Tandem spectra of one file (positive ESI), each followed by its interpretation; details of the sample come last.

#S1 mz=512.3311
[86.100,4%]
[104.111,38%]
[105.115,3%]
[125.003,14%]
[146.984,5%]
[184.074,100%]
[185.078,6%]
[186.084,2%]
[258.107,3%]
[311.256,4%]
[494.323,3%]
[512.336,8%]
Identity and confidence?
Tentatively the lipid LPC 16:0;O (C24H50NO8P, [M+H]+). Eluted at 6.1 min.
Peak formulas, by exact mass: 146.984 C4H4O4P+; 184.074 C5H15NO4P+; 512.336 C24H51NO8P+ precursor

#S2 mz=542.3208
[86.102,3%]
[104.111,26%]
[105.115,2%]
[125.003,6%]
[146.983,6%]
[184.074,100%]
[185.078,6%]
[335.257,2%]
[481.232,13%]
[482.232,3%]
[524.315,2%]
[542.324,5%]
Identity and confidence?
Tentatively the lipid LPC 20:5 (C28H48NO7P, [M+H]+). A better scan would help confirm this. Eluted at 6.1 min.
Peak formulas, by exact mass: 184.074 C5H15NO4P+; 542.324 C28H49NO7P+ precursor

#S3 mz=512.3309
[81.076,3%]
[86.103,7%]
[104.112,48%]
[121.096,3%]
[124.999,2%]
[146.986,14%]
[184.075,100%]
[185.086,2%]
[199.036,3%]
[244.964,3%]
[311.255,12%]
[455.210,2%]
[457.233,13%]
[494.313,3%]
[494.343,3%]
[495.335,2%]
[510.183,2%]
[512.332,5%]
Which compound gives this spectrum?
Tentatively the lipid LPC 16:0;O (C24H50NO8P, [M+H]+). A better scan would help confirm this. Eluted at 6.1 min.
Peak formulas, by exact mass: 184.075 C12H10NO+; 512.332 C24H51NO8P+ precursor

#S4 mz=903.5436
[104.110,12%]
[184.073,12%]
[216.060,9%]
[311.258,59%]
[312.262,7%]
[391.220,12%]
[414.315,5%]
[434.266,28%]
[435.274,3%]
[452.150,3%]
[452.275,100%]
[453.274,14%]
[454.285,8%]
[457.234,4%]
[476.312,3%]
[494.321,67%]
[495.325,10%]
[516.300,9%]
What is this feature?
Tentatively the lipid LPE 16:1 (C21H42NO7P, [2M+H]+). Another ion of the same compound would help confirm this. Eluted at 6.2 min.
Peak formulas, by exact mass: 184.073 C5H15NO4P+; 311.258 C19H35O3+; 434.266 C21H41NO6P+

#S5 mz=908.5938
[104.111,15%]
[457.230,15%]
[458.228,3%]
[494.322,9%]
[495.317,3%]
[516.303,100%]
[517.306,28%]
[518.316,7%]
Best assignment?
Best ion formula, uncertain: C50H87NO11P+. A better scan would help confirm this. Eluted at 6.2 min.
Peak formulas, by exact mass: 494.322 C24H49NO7P+; 516.303 C30H45O5P+•

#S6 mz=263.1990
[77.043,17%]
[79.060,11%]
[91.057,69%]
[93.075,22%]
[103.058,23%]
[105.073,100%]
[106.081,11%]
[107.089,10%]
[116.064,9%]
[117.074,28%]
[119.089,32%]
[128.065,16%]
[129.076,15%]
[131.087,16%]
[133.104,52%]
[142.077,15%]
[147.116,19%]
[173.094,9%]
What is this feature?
The ion is C17H27O2+. A better scan would help confirm this. Much of the strong signal is not assigned to this ion. Eluted at 6.2 min.

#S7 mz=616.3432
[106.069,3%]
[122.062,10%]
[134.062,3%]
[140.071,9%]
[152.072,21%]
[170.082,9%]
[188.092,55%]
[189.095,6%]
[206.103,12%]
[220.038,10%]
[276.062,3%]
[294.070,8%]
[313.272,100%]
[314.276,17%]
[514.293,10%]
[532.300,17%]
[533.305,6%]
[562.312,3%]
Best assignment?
Best ion formula, uncertain: C27H55NO12P+. A better scan would help confirm this. Eluted at 6.4 min.

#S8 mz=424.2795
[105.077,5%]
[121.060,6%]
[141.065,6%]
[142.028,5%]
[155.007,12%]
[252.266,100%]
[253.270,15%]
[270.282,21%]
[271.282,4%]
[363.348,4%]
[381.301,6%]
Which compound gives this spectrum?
The ion is C20H43NO6P+. A better scan would help confirm this. Eluted at 6.4 min.

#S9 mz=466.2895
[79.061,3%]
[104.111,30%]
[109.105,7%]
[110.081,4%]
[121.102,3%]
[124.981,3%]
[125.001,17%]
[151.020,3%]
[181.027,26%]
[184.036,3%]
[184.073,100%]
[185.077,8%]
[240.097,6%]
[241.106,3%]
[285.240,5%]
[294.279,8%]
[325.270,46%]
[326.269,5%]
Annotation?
The ion is C22H45NO7P+. Likely class: Glycerophospholipids. A better scan would help confirm this. Eluted at 6.4 min.
Peak formulas, by exact mass: 181.027 C5H10O5P+; 184.073 C5H15NO4P+; 294.279 C19H36NO+; 326.269 C19H36NO3+

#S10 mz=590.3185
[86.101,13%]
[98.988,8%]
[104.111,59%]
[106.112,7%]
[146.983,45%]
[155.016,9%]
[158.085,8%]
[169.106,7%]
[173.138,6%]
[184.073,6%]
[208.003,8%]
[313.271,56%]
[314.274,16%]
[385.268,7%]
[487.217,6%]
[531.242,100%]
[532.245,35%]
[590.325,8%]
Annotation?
Best ion formula, uncertain: C30H50NNaO7P+. Much of the strong signal is not assigned to this ion. Eluted at 6.4 min.

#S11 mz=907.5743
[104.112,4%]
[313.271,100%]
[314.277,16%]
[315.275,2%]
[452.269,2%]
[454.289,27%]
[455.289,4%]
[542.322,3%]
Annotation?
Best ion formula, uncertain: C42H89N2O14P2+. A better scan would help confirm this. Eluted at 6.4 min.

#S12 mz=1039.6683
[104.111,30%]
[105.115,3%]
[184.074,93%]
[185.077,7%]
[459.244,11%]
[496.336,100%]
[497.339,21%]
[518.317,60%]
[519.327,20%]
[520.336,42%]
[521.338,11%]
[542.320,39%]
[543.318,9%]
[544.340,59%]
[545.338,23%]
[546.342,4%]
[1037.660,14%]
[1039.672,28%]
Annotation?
The ion is C52H101N2O14P2+. Another ion of the same compound would help confirm this. Eluted at 6.5 min.

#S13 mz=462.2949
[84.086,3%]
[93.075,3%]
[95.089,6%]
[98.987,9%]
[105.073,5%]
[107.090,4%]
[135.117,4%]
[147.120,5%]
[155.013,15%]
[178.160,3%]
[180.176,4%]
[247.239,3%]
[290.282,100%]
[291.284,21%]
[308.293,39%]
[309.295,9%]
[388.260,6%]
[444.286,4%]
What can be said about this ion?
Best ion formula, uncertain: C23H45NO6P+. A better scan would help confirm this. Eluted at 6.5 min.

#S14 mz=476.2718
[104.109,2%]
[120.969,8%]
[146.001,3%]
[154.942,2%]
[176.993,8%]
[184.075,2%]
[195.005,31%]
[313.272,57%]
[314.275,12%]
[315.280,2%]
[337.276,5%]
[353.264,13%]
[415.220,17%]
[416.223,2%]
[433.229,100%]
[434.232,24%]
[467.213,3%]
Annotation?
Best ion formula, uncertain: C21H44NNaO7P+. A better scan would help confirm this. Eluted at 6.6 min.

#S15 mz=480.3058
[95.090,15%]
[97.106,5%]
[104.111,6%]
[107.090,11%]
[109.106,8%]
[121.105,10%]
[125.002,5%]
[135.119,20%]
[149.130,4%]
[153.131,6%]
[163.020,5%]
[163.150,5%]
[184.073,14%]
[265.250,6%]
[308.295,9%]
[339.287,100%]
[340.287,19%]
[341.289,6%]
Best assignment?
The ion is C23H47NO7P+. A better scan would help confirm this. Eluted at 6.6 min.

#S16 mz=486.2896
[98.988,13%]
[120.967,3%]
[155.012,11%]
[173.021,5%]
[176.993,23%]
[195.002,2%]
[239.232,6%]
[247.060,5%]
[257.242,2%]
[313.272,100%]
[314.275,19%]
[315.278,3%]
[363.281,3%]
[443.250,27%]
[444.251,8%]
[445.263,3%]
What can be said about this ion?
Tentatively the lipid LPE O-18:2 (C23H46NO6P, [M+Na]+). Eluted at 6.8 min.
Peak formulas, by exact mass: 176.993 C3H7NaO5P+; 313.272 C19H37O3+

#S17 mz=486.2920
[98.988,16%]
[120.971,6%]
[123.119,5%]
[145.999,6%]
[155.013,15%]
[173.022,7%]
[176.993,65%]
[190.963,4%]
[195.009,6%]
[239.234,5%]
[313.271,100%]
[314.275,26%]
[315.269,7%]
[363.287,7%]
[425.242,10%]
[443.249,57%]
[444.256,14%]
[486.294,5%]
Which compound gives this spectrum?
Best ion formula, uncertain: C23H46NNaO6P+. Eluted at 6.9 min.

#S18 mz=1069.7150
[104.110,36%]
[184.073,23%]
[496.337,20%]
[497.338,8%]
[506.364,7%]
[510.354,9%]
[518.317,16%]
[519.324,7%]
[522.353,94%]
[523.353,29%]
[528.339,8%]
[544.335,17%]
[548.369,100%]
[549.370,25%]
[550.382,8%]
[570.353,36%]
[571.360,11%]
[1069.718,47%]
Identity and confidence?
Best ion formula, uncertain: C52H108N2NaO14P2+. A better scan would help confirm this. Much of the strong signal is not assigned to this ion. Eluted at 6.9 min.

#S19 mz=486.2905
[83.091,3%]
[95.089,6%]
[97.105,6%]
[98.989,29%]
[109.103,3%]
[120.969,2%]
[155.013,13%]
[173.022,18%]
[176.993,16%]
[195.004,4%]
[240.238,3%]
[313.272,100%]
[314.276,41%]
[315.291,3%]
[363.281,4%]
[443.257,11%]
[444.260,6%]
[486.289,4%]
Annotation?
The ion is C23H46NNaO6P+. A better scan would help confirm this. Eluted at 7.0 min.

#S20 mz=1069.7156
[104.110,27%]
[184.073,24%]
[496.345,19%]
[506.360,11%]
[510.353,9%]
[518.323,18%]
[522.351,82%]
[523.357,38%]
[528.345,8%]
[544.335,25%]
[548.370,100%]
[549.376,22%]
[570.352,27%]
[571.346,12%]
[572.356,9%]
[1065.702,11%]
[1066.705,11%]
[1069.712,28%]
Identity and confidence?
Best ion formula, uncertain: C52H108N2NaO14P2+. A better scan would help confirm this. Much of the strong signal is not assigned to this ion. Eluted at 7.0 min.

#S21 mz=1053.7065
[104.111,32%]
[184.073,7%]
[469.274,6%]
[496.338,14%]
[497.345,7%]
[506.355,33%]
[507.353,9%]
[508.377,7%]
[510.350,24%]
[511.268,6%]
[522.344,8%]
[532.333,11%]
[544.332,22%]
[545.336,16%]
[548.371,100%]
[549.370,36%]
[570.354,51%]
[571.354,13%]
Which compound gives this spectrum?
Best ion formula, uncertain: C53H97N8O13+. A better scan would help confirm this. Much of the strong signal is not assigned to this ion. Eluted at 7.0 min.

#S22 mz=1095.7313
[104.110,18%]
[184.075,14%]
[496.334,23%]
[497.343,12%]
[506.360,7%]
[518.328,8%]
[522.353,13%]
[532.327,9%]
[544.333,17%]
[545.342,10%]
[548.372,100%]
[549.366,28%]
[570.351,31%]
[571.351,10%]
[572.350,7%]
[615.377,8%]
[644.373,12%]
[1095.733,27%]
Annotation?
The ion is C56H109N2O14P2+. Another ion of the same compound would help confirm this. Much of the strong signal is not assigned to this ion. Eluted at 7.0 min.

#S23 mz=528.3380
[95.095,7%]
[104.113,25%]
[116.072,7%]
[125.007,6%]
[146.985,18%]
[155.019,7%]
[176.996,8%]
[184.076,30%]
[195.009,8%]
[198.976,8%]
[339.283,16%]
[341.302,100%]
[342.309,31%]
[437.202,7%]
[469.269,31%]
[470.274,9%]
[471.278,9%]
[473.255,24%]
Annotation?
Best ion formula, uncertain: C26H52NNaO6P+. A better scan would help confirm this. Eluted at 7.0 min.

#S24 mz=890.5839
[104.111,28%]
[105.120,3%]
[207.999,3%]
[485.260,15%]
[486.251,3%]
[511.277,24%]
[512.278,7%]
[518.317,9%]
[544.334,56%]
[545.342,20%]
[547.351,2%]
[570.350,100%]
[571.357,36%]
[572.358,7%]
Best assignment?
Best ion formula, uncertain: C50H85NO10P+. Eluted at 7.0 min.
Peak formulas, by exact mass: 545.342 C32H50O5P+; 571.357 C34H52O5P+

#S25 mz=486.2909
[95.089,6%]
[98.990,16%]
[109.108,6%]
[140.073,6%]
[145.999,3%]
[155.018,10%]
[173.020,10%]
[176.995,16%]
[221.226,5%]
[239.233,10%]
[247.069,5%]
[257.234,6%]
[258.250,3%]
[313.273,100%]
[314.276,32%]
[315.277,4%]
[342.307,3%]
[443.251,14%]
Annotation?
Tentatively the lipid LPE O-18:2 (C23H46NO6P, [M+Na]+). Eluted at 7.0 min.
Peak formulas, by exact mass: 221.226 C16H29+; 313.273 C19H37O3+; 443.251 C21H41NaO6P+ loss of C2H5N

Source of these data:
Organism: Mus musculus
Instrument: maXis 4G
Study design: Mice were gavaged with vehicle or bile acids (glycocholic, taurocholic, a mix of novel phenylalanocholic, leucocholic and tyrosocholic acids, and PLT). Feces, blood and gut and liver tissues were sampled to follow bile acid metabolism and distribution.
Material: colon
Treatment: taurocholic acid gavage
Extract: methanol-water (7:3)
Dataset: Bile acids gavage experiment
Tags: bile acids, mice
